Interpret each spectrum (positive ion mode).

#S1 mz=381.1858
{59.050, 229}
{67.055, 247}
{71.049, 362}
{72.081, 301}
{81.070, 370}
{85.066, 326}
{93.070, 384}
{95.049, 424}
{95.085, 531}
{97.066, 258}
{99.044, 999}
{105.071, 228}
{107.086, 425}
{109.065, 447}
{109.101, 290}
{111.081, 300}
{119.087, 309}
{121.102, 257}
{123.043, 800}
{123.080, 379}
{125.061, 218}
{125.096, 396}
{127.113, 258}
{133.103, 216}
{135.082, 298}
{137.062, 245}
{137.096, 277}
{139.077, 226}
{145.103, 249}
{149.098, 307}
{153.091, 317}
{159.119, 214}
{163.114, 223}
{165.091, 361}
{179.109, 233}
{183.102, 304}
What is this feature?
Fragments with one fitting formula: 125.061 C7H9O2+, 121.102 C9H13+, 109.101 C8H13+, 107.086 C8H11+, 105.071 C8H9+, 97.066 C6H9O+, 95.085 C7H11+, 93.070 C7H9+, 85.066 C5H9O+, 81.070 C6H9+, 72.081 C4H10N+, 67.055 C5H7+, 59.050 C3H7O+. No confident formula. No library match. It comes off at 201 s.

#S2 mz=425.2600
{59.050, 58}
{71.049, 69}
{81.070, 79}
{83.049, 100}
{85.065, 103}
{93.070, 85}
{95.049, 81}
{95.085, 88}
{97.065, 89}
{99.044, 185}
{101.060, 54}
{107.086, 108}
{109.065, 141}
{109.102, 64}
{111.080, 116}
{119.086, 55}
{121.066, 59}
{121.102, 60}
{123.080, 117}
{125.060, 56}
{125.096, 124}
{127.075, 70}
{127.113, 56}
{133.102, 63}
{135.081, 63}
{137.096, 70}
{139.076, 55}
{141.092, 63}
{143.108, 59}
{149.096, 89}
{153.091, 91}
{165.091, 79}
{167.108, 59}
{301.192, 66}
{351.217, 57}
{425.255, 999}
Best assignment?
Fragments with one fitting formula: 143.108 C8H15O2+, 135.081 C9H11O+, 133.102 C10H13+, 127.113 C8H15O+, 121.102 C9H13+, 121.066 C8H9O+, 119.086 C9H11+, 109.102 C8H13+, 107.086 C8H11+, 95.085 C7H11+, 93.070 C7H9+, 81.070 C6H9+, 59.050 C3H7O+. No confident formula. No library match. It comes off at 201 s.

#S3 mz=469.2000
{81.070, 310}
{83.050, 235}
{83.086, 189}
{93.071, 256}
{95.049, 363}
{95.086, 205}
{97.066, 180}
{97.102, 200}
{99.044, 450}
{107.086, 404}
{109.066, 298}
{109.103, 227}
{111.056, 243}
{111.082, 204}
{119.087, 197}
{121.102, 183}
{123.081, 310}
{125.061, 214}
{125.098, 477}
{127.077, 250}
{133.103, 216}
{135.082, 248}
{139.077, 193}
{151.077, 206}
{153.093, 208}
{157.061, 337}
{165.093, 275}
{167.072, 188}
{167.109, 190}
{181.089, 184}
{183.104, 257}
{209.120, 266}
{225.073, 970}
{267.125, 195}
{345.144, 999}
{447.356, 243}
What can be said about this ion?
Best ion formula, uncertain: C21H34NaO10+. A better scan would help confirm this. It comes off at 201 s.

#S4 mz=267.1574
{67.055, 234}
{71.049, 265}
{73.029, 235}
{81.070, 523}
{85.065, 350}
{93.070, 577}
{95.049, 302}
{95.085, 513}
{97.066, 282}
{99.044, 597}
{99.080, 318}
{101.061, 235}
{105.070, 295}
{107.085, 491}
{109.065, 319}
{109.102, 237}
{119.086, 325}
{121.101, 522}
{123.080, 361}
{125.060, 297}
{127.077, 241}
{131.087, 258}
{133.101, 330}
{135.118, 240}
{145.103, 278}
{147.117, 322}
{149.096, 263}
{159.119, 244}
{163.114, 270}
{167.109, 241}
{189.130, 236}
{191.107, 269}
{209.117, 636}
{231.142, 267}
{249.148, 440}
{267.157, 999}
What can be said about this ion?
Best ion formula, uncertain: C15H23O4+. (p = 0.85). It comes off at 202 s.
Peak assignments: m/z 67.055 C5H7+; m/z 71.049 C4H7O+; m/z 73.029 C3H5O2+; m/z 81.070 C6H9+; m/z 85.065 C5H9O+; m/z 93.070 C7H9+; m/z 95.049 C6H7O+; m/z 95.085 C7H11+; m/z 97.066 C6H9O+; m/z 99.044 C5H7O2+; m/z 99.080 C6H11O+; m/z 101.061 C5H9O2+; m/z 105.070 C8H9+; m/z 107.085 C8H11+; m/z 109.065 C7H9O+; m/z 109.102 C8H13+; m/z 119.086 C9H11+; m/z 121.101 C9H13+; m/z 125.060 C7H9O2+; m/z 133.101 C10H13+; m/z 147.117 C11H15+; m/z 149.096 C10H13O+; m/z 191.107 C12H15O2+ loss of C3H8O2; m/z 209.117 C12H17O3+ loss of C3H6O; m/z 249.148 C15H21O3+ loss of H2O; m/z 267.157 precursor

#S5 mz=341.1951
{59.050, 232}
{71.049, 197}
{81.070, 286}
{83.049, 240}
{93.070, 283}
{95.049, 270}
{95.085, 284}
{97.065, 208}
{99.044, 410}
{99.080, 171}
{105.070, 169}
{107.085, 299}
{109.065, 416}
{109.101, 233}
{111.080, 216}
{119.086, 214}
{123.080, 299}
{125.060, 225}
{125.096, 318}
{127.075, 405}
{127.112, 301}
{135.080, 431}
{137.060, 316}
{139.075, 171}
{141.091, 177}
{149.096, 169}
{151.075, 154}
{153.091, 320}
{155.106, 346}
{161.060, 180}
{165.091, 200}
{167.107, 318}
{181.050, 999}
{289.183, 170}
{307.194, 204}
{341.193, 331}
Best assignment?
Best ion formula, uncertain: C18H29O6+. (p = 0.63). It comes off at 202 s.
Peak assignments: m/z 59.050 C3H7O+; m/z 71.049 C4H7O+; m/z 81.070 C6H9+; m/z 83.049 C5H7O+; m/z 93.070 C7H9+; m/z 95.049 C6H7O+; m/z 95.085 C7H11+; m/z 97.065 C6H9O+; m/z 99.044 C5H7O2+; m/z 99.080 C6H11O+; m/z 105.070 C8H9+; m/z 107.085 C8H11+; m/z 109.065 C7H9O+; m/z 109.101 C8H13+; m/z 111.080 C7H11O+; m/z 119.086 C9H11+; m/z 125.060 C7H9O2+; m/z 127.075 C7H11O2+; m/z 127.112 C8H15O+; m/z 135.080 C9H11O+; m/z 137.060 C8H9O2+; m/z 139.075 C8H11O2+; m/z 141.091 C8H13O2+; m/z 149.096 C10H13O+; m/z 151.075 C9H11O2+; m/z 153.091 C9H13O2+; m/z 155.106 C9H15O2+; m/z 161.060 C10H9O2+; m/z 165.091 C10H13O2+; m/z 167.107 C10H15O2+; m/z 181.050 C9H9O4+; m/z 341.193 precursor

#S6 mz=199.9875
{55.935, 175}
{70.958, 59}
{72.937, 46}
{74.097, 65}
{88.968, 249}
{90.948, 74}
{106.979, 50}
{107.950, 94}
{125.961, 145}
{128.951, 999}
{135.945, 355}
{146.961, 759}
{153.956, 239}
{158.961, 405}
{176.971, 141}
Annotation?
Likely inorganic or metal-containing ion. (p = 0.80). It comes off at 202 s.

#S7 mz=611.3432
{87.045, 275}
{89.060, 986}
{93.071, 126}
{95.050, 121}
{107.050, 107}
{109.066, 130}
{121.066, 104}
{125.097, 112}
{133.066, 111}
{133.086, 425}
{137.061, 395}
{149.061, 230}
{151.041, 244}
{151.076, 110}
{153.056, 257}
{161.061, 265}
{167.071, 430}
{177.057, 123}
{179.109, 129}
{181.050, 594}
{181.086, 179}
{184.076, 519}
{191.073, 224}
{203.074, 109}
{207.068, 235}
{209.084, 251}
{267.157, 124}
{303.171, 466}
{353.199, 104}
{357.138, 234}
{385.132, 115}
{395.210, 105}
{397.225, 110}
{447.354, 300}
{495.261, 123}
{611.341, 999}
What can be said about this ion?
Fragments with one fitting formula: 121.066 C8H9O+, 109.066 C7H9O+, 107.050 C7H7O+, 95.050 C6H7O+, 93.071 C7H9+, 89.060 C4H9O2+, 87.045 C4H7O2+. Often a marker: 89.060 (polyethylene glycol unit); isomers are possible. No confident formula. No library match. It comes off at 203 s.

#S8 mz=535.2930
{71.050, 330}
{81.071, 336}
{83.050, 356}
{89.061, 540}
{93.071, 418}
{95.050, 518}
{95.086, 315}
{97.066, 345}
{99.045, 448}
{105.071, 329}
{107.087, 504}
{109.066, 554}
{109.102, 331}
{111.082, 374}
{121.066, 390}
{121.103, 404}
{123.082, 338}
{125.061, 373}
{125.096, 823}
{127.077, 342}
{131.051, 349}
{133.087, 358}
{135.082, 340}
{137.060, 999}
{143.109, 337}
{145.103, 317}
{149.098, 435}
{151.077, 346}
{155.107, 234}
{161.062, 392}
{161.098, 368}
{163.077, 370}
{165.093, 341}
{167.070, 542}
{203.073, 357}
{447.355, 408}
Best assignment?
Fragments with one fitting formula: 155.107 C9H15O2+, 111.082 C7H11O+, 109.102 C8H13+, 109.066 C7H9O+, 107.087 C8H11+, 105.071 C8H9+, 99.045 C5H7O2+, 97.066 C6H9O+, 95.086 C7H11+, 95.050 C6H7O+, 93.071 C7H9+, 89.061 C4H9O2+, 83.050 C5H7O+, 81.071 C6H9+, 71.050 C4H7O+. Often a marker: 89.061 (polyethylene glycol unit); isomers are possible. No confident formula. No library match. It comes off at 203 s.

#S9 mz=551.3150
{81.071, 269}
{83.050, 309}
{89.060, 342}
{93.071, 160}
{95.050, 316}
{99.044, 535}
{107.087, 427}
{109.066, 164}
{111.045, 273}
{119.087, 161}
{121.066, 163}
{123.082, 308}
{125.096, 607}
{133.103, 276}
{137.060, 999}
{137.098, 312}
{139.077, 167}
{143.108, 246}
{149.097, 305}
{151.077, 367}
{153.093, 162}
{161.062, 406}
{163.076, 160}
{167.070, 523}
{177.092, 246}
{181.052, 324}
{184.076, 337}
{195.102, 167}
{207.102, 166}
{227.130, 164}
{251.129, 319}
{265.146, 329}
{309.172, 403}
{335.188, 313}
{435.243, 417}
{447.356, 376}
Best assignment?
Fragments with one fitting formula: 143.108 C8H15O2+, 121.066 C8H9O+, 111.045 C6H7O2+, 109.066 C7H9O+, 107.087 C8H11+, 95.050 C6H7O+, 93.071 C7H9+, 89.060 C4H9O2+, 83.050 C5H7O+, 81.071 C6H9+. Often a marker: 89.060 (polyethylene glycol unit); isomers are possible. No confident formula. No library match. It comes off at 204 s.

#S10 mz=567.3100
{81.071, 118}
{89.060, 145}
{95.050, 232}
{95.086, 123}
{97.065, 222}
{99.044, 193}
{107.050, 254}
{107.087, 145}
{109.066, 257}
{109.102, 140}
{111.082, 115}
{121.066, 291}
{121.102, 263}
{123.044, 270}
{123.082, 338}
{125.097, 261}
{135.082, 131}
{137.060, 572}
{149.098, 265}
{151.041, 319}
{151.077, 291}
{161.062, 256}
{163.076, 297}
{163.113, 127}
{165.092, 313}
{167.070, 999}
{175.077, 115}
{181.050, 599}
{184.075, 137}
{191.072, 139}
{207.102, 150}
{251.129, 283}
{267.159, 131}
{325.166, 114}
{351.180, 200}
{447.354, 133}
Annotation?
Fragments with one fitting formula: 163.113 C11H15O+, 111.082 C7H11O+, 109.102 C8H13+, 109.066 C7H9O+, 107.087 C8H11+, 107.050 C7H7O+, 95.086 C7H11+, 95.050 C6H7O+, 89.060 C4H9O2+, 81.071 C6H9+. No confident formula. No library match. It comes off at 204 s.

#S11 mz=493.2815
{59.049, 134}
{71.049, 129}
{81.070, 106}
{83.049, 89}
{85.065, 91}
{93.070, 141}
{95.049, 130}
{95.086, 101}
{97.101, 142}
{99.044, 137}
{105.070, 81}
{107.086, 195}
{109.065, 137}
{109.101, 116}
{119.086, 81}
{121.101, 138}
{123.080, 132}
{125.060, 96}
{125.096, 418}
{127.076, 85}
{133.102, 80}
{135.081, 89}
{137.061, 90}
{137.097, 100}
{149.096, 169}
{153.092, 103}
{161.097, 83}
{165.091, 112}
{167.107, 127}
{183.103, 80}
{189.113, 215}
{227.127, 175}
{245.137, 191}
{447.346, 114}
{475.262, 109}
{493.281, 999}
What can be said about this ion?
Best ion formula, uncertain: C27H41O8+. (p = 0.56). It comes off at 205 s.
Peak assignments: m/z 59.049 C3H7O+; m/z 71.049 C4H7O+; m/z 81.070 C6H9+; m/z 83.049 C5H7O+; m/z 85.065 C5H9O+; m/z 93.070 C7H9+; m/z 95.049 C6H7O+; m/z 95.086 C7H11+; m/z 97.101 C7H13+; m/z 99.044 C5H7O2+; m/z 105.070 C8H9+; m/z 107.086 C8H11+; m/z 109.065 C7H9O+; m/z 109.101 C8H13+; m/z 119.086 C9H11+; m/z 121.101 C9H13+; m/z 125.060 C7H9O2+; m/z 127.076 C7H11O2+; m/z 133.102 C10H13+; m/z 135.081 C9H11O+; m/z 137.061 C8H9O2+; m/z 137.097 C9H13O+; m/z 149.096 C10H13O+; m/z 153.092 C9H13O2+; m/z 161.097 C11H13O+; m/z 165.091 C10H13O2+; m/z 167.107 C10H15O2+; m/z 189.113 C9H17O4+; m/z 227.127 C12H19O4+; m/z 245.137 C12H21O5+; m/z 493.281 precursor

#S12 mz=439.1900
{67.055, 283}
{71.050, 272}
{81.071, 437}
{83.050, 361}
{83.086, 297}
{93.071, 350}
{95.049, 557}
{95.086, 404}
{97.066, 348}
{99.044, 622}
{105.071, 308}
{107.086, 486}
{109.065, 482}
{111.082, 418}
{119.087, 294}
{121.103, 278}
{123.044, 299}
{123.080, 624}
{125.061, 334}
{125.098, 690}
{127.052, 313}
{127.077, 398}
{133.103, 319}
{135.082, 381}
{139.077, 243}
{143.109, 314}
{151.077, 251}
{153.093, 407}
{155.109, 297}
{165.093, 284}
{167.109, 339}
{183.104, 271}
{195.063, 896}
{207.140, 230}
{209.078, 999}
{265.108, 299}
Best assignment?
Best ion formula, uncertain: C20H32NaO9+. This ion alone may not settle the call. (p = 0.57). It comes off at 205 s.
Peak assignments: m/z 67.055 C5H7+; m/z 71.050 C4H7O+; m/z 81.071 C6H9+; m/z 83.050 C5H7O+; m/z 83.086 C6H11+; m/z 93.071 C7H9+; m/z 95.049 C6H7O+; m/z 95.086 C7H11+; m/z 97.066 C6H9O+; m/z 99.044 C5H7O2+; m/z 105.071 C8H9+; m/z 107.086 C8H11+; m/z 109.065 C7H9O+; m/z 111.082 C7H11O+; m/z 123.044 C7H7O2+; m/z 139.077 C8H11O2+; m/z 195.063 C8H12NaO4+; m/z 209.078 C9H14NaO4+; m/z 265.108 C14H17O5+

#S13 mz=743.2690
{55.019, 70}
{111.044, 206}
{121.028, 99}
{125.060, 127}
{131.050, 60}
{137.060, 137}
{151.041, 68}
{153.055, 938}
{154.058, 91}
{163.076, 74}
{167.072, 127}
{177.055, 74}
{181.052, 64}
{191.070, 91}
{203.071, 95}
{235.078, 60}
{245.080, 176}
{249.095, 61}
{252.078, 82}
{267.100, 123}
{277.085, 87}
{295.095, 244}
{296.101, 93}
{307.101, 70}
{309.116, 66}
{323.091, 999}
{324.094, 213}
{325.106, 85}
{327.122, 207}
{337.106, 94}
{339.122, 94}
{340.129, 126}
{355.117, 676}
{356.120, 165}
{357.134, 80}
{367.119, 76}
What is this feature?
Best ion formula, uncertain: C41H43O13+. This ion alone may not settle the call. (p = 0.65). It comes off at 206 s.
Peak assignments: m/z 55.019 C3H3O+; m/z 111.044 C6H7O2+; m/z 121.028 C7H5O2+; m/z 125.060 C7H9O2+; m/z 137.060 C8H9O2+; m/z 153.055 C8H9O3+; m/z 163.076 C10H11O2+; m/z 177.055 C10H9O3+; m/z 191.070 C11H11O3+; m/z 203.071 C12H11O3+; m/z 245.080 C14H13O4+; m/z 267.100 C17H15O3+; m/z 277.085 C18H13O3+; m/z 295.095 C18H15O4+; m/z 307.101 C12H19O9+; m/z 309.116 C12H21O9+; m/z 323.091 C19H15O5+; m/z 325.106 C19H17O5+; m/z 327.122 C19H19O5+; m/z 337.106 C20H17O5+; m/z 339.122 C20H19O5+; m/z 355.117 C20H19O6+; m/z 357.134 C20H21O6+; m/z 367.119 C21H19O6+

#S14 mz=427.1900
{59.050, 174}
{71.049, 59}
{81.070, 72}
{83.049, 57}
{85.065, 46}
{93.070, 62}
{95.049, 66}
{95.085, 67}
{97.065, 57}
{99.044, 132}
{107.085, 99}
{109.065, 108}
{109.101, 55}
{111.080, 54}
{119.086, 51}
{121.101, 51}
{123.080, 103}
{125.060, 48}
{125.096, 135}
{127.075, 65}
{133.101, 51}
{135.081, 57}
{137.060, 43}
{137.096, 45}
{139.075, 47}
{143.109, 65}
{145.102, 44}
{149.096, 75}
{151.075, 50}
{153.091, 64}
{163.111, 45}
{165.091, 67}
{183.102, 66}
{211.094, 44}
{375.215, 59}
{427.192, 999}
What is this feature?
Best ion formula, uncertain: C19H32NaO9+. It comes off at 207 s.
Peak assignments: m/z 59.050 C3H7O+; m/z 71.049 C4H7O+; m/z 81.070 C6H9+; m/z 83.049 C5H7O+; m/z 85.065 C5H9O+; m/z 93.070 C7H9+; m/z 95.049 C6H7O+; m/z 95.085 C7H11+; m/z 97.065 C6H9O+; m/z 99.044 C5H7O2+; m/z 107.085 C8H11+; m/z 109.065 C7H9O+; m/z 109.101 C8H13+; m/z 111.080 C7H11O+; m/z 119.086 C9H11+; m/z 121.101 C9H13+; m/z 125.060 C7H9O2+; m/z 127.075 C7H11O2+; m/z 133.101 C10H13+; m/z 135.081 C9H11O+; m/z 137.060 C8H9O2+; m/z 137.096 C9H13O+; m/z 139.075 C8H11O2+; m/z 145.102 C11H13+; m/z 149.096 C10H13O+; m/z 151.075 C9H11O2+; m/z 153.091 C9H13O2+; m/z 163.111 C11H15O+; m/z 165.091 C10H13O2+; m/z 183.102 C10H15O3+; m/z 211.094 C9H16NaO4+; m/z 427.192 precursor

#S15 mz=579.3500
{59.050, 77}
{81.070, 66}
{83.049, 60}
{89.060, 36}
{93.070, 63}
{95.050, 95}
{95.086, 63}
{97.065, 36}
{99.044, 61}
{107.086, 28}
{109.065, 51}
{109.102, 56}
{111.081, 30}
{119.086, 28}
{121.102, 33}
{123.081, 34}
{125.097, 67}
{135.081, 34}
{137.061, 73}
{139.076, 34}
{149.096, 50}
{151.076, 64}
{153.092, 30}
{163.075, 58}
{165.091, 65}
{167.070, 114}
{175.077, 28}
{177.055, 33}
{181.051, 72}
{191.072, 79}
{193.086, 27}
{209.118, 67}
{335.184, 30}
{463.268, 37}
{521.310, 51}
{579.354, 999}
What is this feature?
Fragments with one fitting formula: 135.081 C9H11O+, 121.102 C9H13+, 119.086 C9H11+, 109.102 C8H13+, 107.086 C8H11+, 95.086 C7H11+, 93.070 C7H9+, 89.060 C4H9O2+, 81.070 C6H9+, 59.050 C3H7O+. Often a marker: 89.060 (polyethylene glycol unit); isomers are possible. No confident formula. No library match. It comes off at 207 s.

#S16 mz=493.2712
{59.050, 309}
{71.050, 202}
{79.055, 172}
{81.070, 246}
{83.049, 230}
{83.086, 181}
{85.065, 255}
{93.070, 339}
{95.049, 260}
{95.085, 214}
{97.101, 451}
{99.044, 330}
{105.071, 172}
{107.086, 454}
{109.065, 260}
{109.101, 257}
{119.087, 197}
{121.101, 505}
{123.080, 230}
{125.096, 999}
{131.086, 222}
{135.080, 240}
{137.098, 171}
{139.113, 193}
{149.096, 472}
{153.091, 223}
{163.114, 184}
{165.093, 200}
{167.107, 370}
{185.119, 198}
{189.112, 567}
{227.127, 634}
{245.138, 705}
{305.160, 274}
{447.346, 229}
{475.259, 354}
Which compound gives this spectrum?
Losses from the precursor: H2O to 475.259. Fragments with one fitting formula: 131.086 C10H11+, 121.101 C9H13+, 109.101 C8H13+, 107.086 C8H11+, 105.071 C8H9+, 97.101 C7H13+, 95.085 C7H11+, 93.070 C7H9+, 83.086 C6H11+, 81.070 C6H9+, 79.055 C6H7+, 71.050 C4H7O+, 59.050 C3H7O+. Candidate ion formulas, none certain: C26H41N2O5S+ (100% of fragment height); C29H37N2O5+ (100% of fragment height). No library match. It comes off at 207 s.

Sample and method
Species: Homo sapiens
Instrument: Q Exactive
Preparation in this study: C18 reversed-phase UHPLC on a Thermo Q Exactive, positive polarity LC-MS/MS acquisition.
Material: feces
Method: C18 RP-UHPLC, positive mode, Q Exactive
Title: ONR HumanStudy
Accession: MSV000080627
